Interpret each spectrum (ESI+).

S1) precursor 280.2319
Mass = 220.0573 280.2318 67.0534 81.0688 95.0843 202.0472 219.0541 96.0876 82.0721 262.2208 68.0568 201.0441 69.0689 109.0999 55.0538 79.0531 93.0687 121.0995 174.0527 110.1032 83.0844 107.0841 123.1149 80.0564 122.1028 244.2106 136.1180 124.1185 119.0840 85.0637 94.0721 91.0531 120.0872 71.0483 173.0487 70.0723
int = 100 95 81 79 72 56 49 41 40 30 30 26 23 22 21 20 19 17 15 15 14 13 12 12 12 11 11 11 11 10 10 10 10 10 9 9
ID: Precursor loses H2O to 262.2208, 2 H2O to 244.2106. By mass alone: 55.0538 C4H7+. Formula: undetermined. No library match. RT 7.3 min.

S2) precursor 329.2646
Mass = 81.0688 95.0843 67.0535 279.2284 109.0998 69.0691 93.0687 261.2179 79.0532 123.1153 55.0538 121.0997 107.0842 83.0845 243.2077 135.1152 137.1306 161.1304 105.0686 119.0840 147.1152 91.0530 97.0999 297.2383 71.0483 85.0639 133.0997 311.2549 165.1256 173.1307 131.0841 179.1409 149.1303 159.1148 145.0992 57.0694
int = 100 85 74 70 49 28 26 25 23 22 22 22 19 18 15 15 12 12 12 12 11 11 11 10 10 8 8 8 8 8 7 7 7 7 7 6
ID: Precursor loses CH4O to 297.2383. By mass alone: 57.0694 C4H9+, 55.0538 C4H7+. Formula: undetermined. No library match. RT 7.3 min.

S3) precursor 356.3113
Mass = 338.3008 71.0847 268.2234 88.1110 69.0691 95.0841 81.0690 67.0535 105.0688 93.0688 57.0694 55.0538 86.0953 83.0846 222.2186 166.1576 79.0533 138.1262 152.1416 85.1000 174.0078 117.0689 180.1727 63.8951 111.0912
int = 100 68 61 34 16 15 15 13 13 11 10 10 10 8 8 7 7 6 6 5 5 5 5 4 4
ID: Precursor loses H2O to 338.3008. By mass alone: 67.0535 C5H7+, 57.0694 C4H9+, 55.0538 C4H7+. Formula: undetermined. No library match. RT 7.3 min.

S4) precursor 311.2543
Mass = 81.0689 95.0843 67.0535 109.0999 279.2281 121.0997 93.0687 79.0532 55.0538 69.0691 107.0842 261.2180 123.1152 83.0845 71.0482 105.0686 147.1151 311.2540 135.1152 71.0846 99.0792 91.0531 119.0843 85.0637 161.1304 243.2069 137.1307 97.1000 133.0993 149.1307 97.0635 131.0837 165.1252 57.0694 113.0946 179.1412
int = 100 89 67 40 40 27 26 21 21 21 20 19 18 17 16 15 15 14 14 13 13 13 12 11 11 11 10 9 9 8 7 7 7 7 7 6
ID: Precursor loses CH4O to 279.2281. By mass alone: 57.0694 C4H9+, 55.0538 C4H7+. Formula: undetermined. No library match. RT 7.3 min.

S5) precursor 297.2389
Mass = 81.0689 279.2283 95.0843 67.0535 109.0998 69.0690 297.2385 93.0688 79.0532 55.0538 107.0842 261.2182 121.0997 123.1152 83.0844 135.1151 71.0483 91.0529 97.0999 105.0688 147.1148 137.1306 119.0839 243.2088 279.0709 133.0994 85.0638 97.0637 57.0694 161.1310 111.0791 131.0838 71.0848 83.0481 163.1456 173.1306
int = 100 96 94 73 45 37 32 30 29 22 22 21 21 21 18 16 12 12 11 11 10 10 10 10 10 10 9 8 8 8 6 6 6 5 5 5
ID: Precursor loses H2O to 279.2283, 2 H2O to 261.2182. By mass alone: 57.0694 C4H9+, 55.0538 C4H7+. Formula: undetermined. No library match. RT 7.3 min.

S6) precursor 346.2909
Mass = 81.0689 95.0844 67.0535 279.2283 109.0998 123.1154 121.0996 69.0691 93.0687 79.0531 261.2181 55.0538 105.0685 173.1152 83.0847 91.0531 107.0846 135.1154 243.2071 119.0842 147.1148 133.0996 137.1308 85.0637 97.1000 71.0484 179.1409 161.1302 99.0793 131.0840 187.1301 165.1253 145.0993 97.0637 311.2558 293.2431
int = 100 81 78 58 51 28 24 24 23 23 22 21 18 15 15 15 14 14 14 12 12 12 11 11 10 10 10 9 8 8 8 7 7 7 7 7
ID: By mass alone: 67.0535 C5H7+, 55.0538 C4H7+. Formula: undetermined. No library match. RT 7.4 min.

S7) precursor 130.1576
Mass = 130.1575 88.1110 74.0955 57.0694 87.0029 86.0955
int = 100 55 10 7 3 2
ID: Precursor loses C3H6 to 88.1110, C4H8 to 74.0955. By mass alone: 57.0694 C4H9+. Formula: undetermined. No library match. RT 7.4 min.

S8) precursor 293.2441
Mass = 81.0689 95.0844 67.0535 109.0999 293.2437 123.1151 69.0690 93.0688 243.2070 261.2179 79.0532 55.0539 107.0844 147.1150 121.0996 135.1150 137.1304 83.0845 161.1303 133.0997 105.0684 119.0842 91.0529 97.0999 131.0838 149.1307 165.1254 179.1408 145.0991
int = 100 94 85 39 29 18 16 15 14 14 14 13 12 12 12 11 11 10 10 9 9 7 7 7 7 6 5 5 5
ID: Precursor loses CH4O to 261.2179. By mass alone: 55.0539 C4H7+. Formula: undetermined. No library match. RT 7.4 min.

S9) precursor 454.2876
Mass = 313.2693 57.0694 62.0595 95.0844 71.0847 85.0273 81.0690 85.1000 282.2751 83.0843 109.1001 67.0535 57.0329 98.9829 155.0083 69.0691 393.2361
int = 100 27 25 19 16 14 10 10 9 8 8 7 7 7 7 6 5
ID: By mass alone: 67.0535 C5H7+, 62.0595 C2H8NO+, 57.0694 C4H9+, 57.0329 C3H5O+. Formula: undetermined. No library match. RT 7.4 min.

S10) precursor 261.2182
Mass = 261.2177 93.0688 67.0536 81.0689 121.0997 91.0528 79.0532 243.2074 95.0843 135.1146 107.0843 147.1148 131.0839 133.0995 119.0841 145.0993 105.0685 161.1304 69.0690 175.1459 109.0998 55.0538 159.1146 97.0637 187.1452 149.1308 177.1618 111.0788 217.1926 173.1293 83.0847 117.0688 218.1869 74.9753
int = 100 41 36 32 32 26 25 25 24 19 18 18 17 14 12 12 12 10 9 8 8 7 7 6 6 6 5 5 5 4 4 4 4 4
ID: Tentative composition C13H29N2O3+. This spectrum alone may not be enough to confirm it. RT 7.4 min.

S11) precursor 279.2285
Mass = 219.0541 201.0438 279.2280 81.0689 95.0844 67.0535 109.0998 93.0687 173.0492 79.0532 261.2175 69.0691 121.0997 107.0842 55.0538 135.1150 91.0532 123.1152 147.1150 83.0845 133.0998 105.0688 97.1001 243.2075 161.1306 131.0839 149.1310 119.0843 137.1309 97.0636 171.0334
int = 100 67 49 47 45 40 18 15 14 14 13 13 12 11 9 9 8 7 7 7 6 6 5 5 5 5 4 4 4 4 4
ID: Precursor loses H2O to 261.2175. By mass alone: 55.0538 C4H7+. Formula: undetermined. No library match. RT 7.4 min.

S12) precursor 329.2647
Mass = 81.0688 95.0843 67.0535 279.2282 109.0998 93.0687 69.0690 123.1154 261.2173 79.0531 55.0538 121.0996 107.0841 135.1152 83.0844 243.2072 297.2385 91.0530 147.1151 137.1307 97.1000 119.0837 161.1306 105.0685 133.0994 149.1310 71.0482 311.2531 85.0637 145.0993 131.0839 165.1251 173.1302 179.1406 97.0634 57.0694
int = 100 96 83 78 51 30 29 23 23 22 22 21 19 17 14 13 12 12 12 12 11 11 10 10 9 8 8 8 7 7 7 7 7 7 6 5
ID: Precursor loses CH4O to 297.2385. By mass alone: 57.0694 C4H9+, 55.0538 C4H7+. Formula: undetermined. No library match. RT 7.4 min.

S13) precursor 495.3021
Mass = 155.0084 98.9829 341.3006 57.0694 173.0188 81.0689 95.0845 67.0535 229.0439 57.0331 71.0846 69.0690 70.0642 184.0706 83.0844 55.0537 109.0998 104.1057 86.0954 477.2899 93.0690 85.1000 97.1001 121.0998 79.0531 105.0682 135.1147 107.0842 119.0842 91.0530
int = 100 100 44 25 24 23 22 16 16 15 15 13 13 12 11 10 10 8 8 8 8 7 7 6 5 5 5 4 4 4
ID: By mass alone: 57.0694 C4H9+, 57.0331 C3H5O+, 55.0537 C4H7+. Formula: undetermined. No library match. RT 7.4 min.

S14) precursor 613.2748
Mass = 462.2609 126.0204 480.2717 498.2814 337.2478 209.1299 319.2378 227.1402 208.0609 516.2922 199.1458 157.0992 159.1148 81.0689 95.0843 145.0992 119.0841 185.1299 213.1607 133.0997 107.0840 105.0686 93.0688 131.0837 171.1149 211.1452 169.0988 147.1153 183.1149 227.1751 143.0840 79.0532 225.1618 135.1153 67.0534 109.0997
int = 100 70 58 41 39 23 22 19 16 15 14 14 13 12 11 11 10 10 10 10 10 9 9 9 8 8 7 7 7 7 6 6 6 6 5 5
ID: Tentative composition C26H47N2O10S2+. The selected precursor is its M+2 isotope peak. RT 7.4 min.

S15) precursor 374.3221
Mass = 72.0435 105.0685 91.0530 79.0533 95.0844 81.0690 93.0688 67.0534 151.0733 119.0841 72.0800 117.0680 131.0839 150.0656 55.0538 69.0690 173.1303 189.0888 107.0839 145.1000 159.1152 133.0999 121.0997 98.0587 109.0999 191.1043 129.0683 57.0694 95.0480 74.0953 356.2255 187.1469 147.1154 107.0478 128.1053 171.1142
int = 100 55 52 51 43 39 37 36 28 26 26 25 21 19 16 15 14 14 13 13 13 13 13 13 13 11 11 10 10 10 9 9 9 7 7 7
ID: By mass alone: 150.0656 C7H8N3O+, 57.0694 C4H9+, 55.0538 C4H7+. Formula: undetermined. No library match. RT 7.4 min.

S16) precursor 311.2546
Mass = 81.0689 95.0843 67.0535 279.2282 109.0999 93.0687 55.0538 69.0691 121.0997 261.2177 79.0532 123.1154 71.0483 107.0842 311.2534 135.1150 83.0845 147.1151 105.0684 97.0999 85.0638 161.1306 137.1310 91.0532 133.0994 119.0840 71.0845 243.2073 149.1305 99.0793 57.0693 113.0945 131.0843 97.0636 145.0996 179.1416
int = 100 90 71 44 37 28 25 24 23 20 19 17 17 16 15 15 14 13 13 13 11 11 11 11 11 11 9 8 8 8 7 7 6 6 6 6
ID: Precursor loses CH4O to 279.2282. By mass alone: 57.0693 C4H9+, 55.0538 C4H7+. Formula: undetermined. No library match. RT 7.4 min.

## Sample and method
Organism or sample type: Mus musculus
Acquired on: Q Exactive
Study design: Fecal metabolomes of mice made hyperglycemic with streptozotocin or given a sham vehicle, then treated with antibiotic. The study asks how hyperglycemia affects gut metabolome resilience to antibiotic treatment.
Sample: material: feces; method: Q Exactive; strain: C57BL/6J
Data set: Hyperglycemic Gut Antibiotic Resilience
Keywords: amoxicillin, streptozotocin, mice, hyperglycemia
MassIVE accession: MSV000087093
